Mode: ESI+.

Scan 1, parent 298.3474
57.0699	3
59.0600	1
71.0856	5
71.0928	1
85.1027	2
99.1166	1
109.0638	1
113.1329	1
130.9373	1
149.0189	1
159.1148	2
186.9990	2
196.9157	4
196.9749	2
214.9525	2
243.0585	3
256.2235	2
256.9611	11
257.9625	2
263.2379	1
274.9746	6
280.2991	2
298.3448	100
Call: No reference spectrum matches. No confident formula. Low-mass fragments fit 113.1329 C8H17+, 99.1166 C7H15+, 71.0856 C5H11+, 59.0600 C2H7N2+, 57.0699 C4H9+. RT 237 s.

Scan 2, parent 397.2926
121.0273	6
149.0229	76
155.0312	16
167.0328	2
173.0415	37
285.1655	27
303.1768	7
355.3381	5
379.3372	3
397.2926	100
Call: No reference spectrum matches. Tentative formulas, best first: C21H42NaO5+ (74% of fragment height). RT 243 s.

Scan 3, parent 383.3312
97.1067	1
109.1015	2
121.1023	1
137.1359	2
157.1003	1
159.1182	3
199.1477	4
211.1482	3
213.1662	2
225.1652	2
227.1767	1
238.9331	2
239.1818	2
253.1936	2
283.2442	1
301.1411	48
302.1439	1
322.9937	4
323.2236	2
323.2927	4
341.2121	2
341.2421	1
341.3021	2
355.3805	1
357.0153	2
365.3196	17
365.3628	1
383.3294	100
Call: Ion formula probably C27H43O+. This scan alone may not settle the call. RT 236 s.

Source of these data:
Species: Homo sapiens
Medium: delipidated serum DMEM
Dose: 200 uM
Material: cells
Treatment: oleic acid
Method: QTOF positive mode
Time: 24 h
Genotype: empty vector
Strain: Huh7 Lok cell line
Dataset: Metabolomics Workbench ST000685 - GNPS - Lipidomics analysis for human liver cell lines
Tags: Metabolomics Workbench, ST000685, MS analysis
MassIVE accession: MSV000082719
